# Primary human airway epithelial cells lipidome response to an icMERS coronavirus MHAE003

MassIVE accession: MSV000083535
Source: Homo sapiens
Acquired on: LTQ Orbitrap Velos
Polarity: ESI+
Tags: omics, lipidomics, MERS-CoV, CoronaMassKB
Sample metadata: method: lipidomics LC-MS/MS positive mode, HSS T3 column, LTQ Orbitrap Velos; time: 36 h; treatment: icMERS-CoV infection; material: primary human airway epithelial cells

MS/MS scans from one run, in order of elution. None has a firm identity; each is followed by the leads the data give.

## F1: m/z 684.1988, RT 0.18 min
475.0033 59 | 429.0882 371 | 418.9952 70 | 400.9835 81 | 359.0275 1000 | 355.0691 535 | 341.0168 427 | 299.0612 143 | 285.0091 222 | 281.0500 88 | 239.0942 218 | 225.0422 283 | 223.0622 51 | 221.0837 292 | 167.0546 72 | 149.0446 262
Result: Reads as siloxane background ion.

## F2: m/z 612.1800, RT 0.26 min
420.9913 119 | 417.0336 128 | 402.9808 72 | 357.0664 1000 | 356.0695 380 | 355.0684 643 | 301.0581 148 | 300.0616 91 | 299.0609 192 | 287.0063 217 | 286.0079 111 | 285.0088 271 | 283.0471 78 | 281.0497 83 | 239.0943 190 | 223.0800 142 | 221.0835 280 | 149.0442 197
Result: Reads as siloxane background ion. A better scan would help confirm this.

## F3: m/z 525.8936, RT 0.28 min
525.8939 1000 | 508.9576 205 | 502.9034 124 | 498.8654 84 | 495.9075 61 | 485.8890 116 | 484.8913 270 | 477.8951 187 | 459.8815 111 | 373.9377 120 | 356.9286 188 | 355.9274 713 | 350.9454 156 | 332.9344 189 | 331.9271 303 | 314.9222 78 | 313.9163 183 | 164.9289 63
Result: Reads as inorganic or metal-containing ion.

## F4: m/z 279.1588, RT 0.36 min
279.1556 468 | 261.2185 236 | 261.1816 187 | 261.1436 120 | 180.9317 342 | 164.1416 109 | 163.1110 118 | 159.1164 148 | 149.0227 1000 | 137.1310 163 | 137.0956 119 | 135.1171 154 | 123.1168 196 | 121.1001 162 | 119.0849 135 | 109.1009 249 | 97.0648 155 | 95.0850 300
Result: Ion C16H23O4+, likely [M+H]+ of C16H22O4; structure open. Class: Benzene and substituted derivatives.
Possible structures for C16H22O4 [M+H]+ (probability): 0.12 Dibutyl phthalate, CCCCOC(=O)c1ccccc1C(=O)OCCCC | 0.88 none of these
Annotated peaks: 95.0850 = C7H11+ | 97.0648 = C6H9O+ | 109.1009 = C8H13+ | 119.0849 = C9H11+ | 121.1001 = C9H13+ | 123.1168 = C9H15+ | 135.1171 = C10H15+ | 137.0956 = C9H13O+ | 149.0227 = C8H5O3+ | 159.1164 = C12H15+ | 163.1110 = C11H15O+ | 279.1556 = C16H23O4+ precursor

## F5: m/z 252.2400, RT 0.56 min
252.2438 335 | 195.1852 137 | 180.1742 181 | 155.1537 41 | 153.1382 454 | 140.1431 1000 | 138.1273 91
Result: Ion C15H30N3+, likely [M+H]+ of C15H29N3; structure open.
Annotated peaks: 138.1273 = C9H16N+ | 140.1431 = C9H18N+ | 153.1382 = C9H17N2+ | 155.1537 = C9H19N2+ | 180.1742 = C12H22N+ | 195.1852 = C12H23N2+ | 252.2438 = C15H30N3+ precursor

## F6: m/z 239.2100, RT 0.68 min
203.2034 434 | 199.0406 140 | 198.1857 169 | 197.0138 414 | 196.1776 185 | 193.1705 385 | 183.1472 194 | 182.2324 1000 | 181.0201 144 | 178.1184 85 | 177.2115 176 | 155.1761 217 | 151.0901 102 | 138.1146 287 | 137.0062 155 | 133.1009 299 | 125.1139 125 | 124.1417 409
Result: Ion formula C14H27N2O+; adduct and structure open. A better scan would help confirm this. Some main peaks are unassigned, so the spectrum may be mixed.

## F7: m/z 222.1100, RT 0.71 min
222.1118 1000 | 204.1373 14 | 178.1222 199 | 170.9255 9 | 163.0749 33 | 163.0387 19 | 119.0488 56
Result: Ion C12H16NO3+, likely [M+H]+ of C12H15NO3; structure open.
Annotated peaks: 119.0488 = C8H7O+ | 163.0387 = C9H7O3+ | 163.0749 = C10H11O2+ | 178.1222 = C11H16NO+ | 222.1118 = C12H16NO3+ precursor

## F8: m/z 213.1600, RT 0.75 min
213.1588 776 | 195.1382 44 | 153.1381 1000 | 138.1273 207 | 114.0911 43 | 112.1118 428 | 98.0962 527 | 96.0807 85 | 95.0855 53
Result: Ion C11H21N2O2+, likely [M+H]+ of C11H20N2O2; structure open.
Annotated peaks: 95.0855 = C7H11+ | 96.0807 = C6H10N+ | 98.0962 = C6H12N+ | 112.1118 = C7H14N+ | 114.0911 = C6H12NO+ | 138.1273 = C9H16N+ | 153.1381 = C9H17N2+ | 213.1588 = C11H21N2O2+ precursor

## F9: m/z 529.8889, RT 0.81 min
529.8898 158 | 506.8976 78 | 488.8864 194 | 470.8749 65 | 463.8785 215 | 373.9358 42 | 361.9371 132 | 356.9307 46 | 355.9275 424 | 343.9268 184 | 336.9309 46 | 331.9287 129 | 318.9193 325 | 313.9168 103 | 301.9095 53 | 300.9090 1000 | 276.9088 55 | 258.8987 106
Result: Reads as inorganic or metal-containing ion.

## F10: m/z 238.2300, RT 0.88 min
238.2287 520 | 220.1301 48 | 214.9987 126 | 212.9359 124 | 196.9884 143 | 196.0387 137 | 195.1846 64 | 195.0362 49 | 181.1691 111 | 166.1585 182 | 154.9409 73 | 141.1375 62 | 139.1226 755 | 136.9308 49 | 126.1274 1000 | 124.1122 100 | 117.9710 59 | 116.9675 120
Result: Formula: undetermined. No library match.

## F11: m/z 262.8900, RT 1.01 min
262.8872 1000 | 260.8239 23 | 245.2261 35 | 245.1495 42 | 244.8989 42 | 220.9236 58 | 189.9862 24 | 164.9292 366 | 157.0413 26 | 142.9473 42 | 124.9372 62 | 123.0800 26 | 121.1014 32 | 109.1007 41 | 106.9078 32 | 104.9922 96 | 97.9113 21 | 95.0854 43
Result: Formula: undetermined. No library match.

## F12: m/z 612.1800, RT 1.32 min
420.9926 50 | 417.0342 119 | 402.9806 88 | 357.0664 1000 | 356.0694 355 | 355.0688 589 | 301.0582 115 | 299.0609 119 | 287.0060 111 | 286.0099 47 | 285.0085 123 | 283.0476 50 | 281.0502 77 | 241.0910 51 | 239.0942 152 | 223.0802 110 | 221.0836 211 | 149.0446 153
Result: Reads as siloxane background ion. A better scan would help confirm this.

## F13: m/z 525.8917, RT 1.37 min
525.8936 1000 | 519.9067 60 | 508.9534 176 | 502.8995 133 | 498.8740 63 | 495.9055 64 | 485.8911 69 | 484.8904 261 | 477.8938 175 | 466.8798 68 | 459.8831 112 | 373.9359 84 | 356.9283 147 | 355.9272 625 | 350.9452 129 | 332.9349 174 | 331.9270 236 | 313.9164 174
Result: Reads as inorganic or metal-containing ion.

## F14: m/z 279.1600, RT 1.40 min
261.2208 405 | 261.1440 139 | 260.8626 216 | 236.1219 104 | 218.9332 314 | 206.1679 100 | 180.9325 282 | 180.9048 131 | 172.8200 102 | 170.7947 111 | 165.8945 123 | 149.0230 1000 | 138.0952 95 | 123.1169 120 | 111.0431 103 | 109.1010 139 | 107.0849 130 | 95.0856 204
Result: Small ions: 123.1169 C9H15+, 109.1010 C8H13+, 107.0849 C8H11+, 95.0856 C7H11+. Formula: undetermined. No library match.

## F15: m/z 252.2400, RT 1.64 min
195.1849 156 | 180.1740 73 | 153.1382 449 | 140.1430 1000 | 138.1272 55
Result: Formula: undetermined. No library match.

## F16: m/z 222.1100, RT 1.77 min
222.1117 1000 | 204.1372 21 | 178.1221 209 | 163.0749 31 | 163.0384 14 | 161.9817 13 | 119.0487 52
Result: Ion C12H16NO3+, likely [M+H]+ of C12H15NO3; structure open.
Annotated peaks: 119.0487 = C8H7O+ | 163.0384 = C9H7O3+ | 163.0749 = C10H11O2+ | 178.1221 = C11H16NO+ | 222.1117 = C12H16NO3+ precursor

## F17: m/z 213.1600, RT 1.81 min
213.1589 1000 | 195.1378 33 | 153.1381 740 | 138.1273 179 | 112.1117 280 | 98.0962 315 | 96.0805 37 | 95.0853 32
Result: Ion C11H21N2O2+, likely [M+H]+ of C11H20N2O2; structure open.
Annotated peaks: 95.0853 = C7H11+ | 96.0805 = C6H10N+ | 98.0962 = C6H12N+ | 112.1117 = C7H14N+ | 138.1273 = C9H16N+ | 153.1381 = C9H17N2+ | 213.1589 = C11H21N2O2+ precursor

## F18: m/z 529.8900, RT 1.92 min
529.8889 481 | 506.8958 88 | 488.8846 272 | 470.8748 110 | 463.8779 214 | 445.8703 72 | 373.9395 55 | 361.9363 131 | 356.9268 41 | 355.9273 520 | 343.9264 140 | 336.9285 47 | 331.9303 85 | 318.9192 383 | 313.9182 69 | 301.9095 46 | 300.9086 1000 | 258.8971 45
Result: Reads as inorganic or metal-containing ion.

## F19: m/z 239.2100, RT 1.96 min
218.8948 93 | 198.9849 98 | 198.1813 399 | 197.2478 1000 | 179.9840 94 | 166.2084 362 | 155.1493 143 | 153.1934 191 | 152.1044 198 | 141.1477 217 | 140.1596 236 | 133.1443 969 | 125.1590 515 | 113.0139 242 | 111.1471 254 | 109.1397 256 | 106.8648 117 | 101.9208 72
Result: Ion formula C14H27N2O+; adduct and structure open. A better scan would help confirm this. Some main peaks are unassigned, so the spectrum may be mixed.

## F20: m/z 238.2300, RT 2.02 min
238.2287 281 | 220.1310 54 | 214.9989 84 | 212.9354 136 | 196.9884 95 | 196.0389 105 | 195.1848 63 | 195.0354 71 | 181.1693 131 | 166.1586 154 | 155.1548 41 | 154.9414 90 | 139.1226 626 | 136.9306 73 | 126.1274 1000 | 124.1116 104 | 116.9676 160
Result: Formula: undetermined. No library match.

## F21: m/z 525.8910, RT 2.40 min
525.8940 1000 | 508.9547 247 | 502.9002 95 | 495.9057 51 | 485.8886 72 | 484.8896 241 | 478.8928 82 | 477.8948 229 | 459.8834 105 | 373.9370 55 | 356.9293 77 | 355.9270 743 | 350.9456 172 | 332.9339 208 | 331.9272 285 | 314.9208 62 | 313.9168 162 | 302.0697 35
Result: Reads as inorganic or metal-containing ion.

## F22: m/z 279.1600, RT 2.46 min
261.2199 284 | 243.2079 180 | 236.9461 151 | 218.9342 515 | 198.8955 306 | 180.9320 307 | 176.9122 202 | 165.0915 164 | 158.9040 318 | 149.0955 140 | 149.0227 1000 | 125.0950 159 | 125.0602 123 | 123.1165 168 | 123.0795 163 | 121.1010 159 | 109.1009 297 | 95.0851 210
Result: Small ions: 123.1165 C9H15+, 121.1010 C9H13+, 109.1009 C8H13+, 95.0851 C7H11+. Formula: undetermined. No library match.

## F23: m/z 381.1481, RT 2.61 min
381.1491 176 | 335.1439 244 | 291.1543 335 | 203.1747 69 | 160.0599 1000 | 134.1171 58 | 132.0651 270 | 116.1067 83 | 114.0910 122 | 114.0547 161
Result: Tentatively EGTA, O=C(O)CN(CCOCCOCCN(CC(=O)O)CC(=O)O)CC(=O)O (C14H24N2O10, [M+H]+).
Possible structures for C14H24N2O10 [M+H]+ (probability): 0.64 EGTA, O=C(O)CN(CCOCCOCCN(CC(=O)O)CC(=O)O)CC(=O)O | 0.06 O=COCN(CCOCCOCCN(CC(=O)O)CC(=O)O)COC=O | 0.04 CCN(CC(=O)O)C(OCCOC(C(=O)O)N(CC)CC(=O)O)C(=O)O | 0.04 CC(OCCN(CC(=O)O)CC(=O)O)OCCN(CC(=O)O)CC(=O)O | 0.03 C=C(OO)N(CCOCCOCCN(CC(=O)O)CC(=O)O)C(=C)OO | 0.19 none of these
Annotated peaks: 114.0547 = C5H8NO2+ | 114.0910 = C6H12NO+ | 116.1067 = C6H14NO+ | 132.0651 = C5H10NO3+ | 134.1171 = C6H16NO2+ | 160.0599 = C6H10NO4+ | 203.1747 = C10H23N2O2+ | 291.1543 = C12H23N2O6+ | 335.1439 = C13H23N2O8+ | 381.1491 = C14H25N2O10+ precursor

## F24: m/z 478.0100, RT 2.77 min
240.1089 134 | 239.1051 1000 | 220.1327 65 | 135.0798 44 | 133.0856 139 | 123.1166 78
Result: Small ions: 133.0856 C6H13O3+, 123.1166 C9H15+. Formula: undetermined. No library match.

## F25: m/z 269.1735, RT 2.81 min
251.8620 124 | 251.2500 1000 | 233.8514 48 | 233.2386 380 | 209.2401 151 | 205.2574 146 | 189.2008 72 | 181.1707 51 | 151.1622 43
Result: Ion formula C15H25O4+; adduct and structure open. A better scan would help confirm this. Some main peaks are unassigned, so the spectrum may be mixed.
